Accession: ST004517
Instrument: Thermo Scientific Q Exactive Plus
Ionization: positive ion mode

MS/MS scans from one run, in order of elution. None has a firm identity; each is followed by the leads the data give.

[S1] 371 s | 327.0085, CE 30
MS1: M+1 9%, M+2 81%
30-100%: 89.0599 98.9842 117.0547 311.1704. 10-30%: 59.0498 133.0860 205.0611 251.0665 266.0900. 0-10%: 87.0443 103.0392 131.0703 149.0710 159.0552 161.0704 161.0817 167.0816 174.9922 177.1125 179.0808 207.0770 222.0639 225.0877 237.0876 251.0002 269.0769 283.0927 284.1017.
C9H19Cl3O4P+; most likely C9H18Cl3O4P as [M+H]+. No structure assigned.

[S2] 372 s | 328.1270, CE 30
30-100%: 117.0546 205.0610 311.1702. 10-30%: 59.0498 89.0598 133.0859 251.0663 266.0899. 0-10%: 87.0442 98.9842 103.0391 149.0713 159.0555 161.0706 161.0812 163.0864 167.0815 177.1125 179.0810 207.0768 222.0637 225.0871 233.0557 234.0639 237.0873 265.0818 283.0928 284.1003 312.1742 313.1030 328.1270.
Low-mass fragments fit 117.0546 C5H9O3+, 89.0598 C4H9O2+, 59.0498 C3H7O+. The spectrum may be mixed.

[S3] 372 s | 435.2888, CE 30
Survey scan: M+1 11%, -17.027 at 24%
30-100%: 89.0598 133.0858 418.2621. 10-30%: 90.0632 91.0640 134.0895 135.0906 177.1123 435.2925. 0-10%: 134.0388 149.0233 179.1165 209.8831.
Tentative formulas, best first: C21H43N2O5S+ 0.36. Losses from the precursor: NH3 to 418.2621. Low-mass fragments fit 89.0598 C4H9O2+.

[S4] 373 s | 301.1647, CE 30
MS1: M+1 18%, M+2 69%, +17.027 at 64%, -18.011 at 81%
30-100%: 159.0919 [C10H11N2+] 285.1235. 10-30%: 70.0657 [C4H8N+] 114.0551 [C5H8NO2+] 116.0707 [C5H10NO2+] 119.0857 [C9H11+] 130.0650 [C9H8N+] 132.0808 [C9H10N+] 144.0809 [C10H10N+] 159.1164 [C12H15+] 170.0603 [C11H8NO+] 219.1386 [C14H19O2+]. 0-10%: 57.0707 69.0705 [C5H9+] 71.0863 81.0703 83.0858 [C6H11+] 84.0810 [C5H10N+] 95.0858 [C7H11+] 115.0757 123.0813 135.0803 [C9H11O+] 149.0602 [C9H9O2+] 171.0766 172.0761 [C11H10NO+] 173.1329 [C13H17+] 175.1125 175.1483 [C13H19+] 201.1277 203.1434 [C14H19O+] 237.1495 240.1378 247.1335 257.1288 [C15H17N2O2+] 265.1443 [C16H17N4+] 283.1537.
C16H21N4O2+; most likely C16H20N4O2 as [M+H]+. No structure assigned.

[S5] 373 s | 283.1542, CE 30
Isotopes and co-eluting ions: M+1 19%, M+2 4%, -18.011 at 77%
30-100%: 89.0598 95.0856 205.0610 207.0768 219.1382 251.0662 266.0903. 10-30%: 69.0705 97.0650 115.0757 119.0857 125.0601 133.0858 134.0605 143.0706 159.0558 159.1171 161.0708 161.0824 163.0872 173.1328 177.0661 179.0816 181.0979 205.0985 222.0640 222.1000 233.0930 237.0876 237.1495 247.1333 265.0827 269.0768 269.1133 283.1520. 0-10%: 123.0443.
The ion is C15H23O5+. A better scan would help confirm this. Much of the strong signal is not assigned to this ion.

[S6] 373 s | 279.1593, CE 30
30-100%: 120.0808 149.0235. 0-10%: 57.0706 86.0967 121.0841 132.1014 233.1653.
Low-mass fragments fit 120.0808 C8H10N+, 86.0967 C5H12N+, 57.0706 C4H9+. The spectrum may be mixed.

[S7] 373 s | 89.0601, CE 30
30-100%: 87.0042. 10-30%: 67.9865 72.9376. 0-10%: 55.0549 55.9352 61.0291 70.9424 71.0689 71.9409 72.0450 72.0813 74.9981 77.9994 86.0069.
The ion is C4H9O2+. A better scan would help confirm this. Much of the strong signal is not assigned to this ion. The spectrum may be mixed.

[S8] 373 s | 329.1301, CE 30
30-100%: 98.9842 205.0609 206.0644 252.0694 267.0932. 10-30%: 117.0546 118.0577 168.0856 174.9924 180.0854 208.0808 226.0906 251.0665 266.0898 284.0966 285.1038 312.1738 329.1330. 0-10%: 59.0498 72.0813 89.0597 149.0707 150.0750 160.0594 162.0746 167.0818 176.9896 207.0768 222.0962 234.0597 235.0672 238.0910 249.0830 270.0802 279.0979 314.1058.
Low-mass fragments fit 167.0818 C8H11N2O2+, 117.0546 C5H9O3+, 89.0597 C4H9O2+, 72.0813 C4H10N+, 59.0498 C3H7O+. The spectrum may be mixed.

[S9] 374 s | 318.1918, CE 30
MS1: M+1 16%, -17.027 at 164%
30-100%: 84.0811 [C5H10N+] 86.0968 [C5H12N+] 95.0857 [C7H11+] 146.1191 149.0599 [C9H9O2+] 151.1677 159.1193 219.1379 226.1551 [C11H20N3O2+] 247.1343 283.1550 [C16H19N4O+].
Tentative composition C16H24N5O2+. This ion alone may not settle the call.

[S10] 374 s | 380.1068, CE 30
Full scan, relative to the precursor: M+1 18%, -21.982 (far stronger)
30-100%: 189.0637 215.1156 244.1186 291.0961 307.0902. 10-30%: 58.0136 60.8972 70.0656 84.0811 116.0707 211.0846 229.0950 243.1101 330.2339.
Tentative formulas, best first: C14H19N3NaO8+ 0.47. Low-mass fragments fit 116.0707 C5H10NO2+, 84.0811 C5H10N+, 70.0656 C4H8N+.

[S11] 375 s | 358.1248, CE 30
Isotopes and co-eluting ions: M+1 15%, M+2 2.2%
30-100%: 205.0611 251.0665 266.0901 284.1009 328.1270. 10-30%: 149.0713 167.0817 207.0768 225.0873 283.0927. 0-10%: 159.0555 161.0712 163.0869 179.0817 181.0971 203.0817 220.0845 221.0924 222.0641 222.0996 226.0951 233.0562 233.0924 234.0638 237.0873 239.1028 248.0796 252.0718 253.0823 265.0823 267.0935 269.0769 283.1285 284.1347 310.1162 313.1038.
Tentative formulas, best first: C14H20N3O8+ 0.74; C15H24N3O3S2+ 0.10. Top candidate: [M+H]+ of C14H19N3O8. Assuming C14H20N3O8+: fragment formulas: 313.1038 C13H17N2O7+, 283.1285 C13H19N2O5+, 283.0927 C12H15N2O6+, 269.0769 C11H13N2O6+, 265.0823 C12H13N2O5+, 253.0823 C11H13N2O5+, 251.0665 C11H11N2O5+, 237.0873 C11H13N2O4+, 233.0924 C12H13N2O3+, 233.0562 C11H9N2O4+, 225.0873 C10H13N2O4+, 221.0924 C11H13N2O3+, 207.0768 C10H11N2O3+, 205.0611 C10H9N2O3+, 203.0817 C11H11N2O2+, 181.0971 C9H13N2O2+, 179.0817 C9H11N2O2+, 167.0817 C8H11N2O2+, 163.0869 C9H11N2O+, 161.0712 C9H9N2O+, 159.0555 C9H7N2O+, 149.0713 C8H9N2O+. Losses from the precursor: C2H5NO2 to 283.0927.

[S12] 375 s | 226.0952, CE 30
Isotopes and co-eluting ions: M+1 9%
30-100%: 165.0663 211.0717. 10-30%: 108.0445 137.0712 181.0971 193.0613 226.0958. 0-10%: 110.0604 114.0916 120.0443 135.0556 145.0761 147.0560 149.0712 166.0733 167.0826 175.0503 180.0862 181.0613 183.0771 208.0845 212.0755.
Low-mass fragments fit 137.0712 C7H9N2O+, 114.0916 C6H12NO+, 108.0445 C6H6NO+.

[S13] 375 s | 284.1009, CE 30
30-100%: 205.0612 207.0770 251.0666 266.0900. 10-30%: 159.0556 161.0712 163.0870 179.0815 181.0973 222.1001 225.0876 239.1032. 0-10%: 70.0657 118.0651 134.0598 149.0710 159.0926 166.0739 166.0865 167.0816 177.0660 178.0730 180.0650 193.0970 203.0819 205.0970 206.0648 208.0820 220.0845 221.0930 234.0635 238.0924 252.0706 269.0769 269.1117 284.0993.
Losses from the precursor: H2O to 266.0900. Low-mass fragments fit 167.0816 C8H11N2O2+. The spectrum may be mixed.

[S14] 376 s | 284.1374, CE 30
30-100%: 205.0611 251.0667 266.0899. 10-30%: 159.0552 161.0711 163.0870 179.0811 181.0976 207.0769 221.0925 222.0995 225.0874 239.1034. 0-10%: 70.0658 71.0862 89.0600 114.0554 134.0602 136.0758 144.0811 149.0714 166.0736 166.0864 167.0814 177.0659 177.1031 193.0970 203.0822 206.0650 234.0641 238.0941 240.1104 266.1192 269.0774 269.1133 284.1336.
Low-mass fragments fit 167.0814 C8H11N2O2+, 89.0600 C4H9O2+. The spectrum may be mixed.

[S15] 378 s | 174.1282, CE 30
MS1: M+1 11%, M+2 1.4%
30-100%: 174.1278 [C12H16N+ precursor]. 10-30%: 86.0967 [C5H12N+] 132.0807 [C9H10N+] 146.0602. 0-10%: 57.0706 [C4H9+] 85.0650 87.0443 88.0215 90.0550 118.0651 [C8H8N+] 128.1070 130.0325 132.1019 145.0886 [C10H11N+•] 146.0963 [C10H12N+] 156.1022 158.0959 [C11H12N+] 159.1047 [C11H13N+•].
The ion is C12H16N+.
Structure candidates for C12H15N [M+H]+, most likely first: 2,2,4-Trimethyl-1,2-dihydroquinoline, CC1=CC(C)(C)Nc2ccccc21 (0.18) | none of these (0.82)

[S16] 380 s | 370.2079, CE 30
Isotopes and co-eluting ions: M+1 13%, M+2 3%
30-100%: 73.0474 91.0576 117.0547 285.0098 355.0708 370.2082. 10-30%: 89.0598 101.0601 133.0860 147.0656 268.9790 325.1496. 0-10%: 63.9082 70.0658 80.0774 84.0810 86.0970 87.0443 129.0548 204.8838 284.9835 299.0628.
Probably not a sample metabolite as such: magnesium adduct ion, MgC14H35N2O5Cl+.
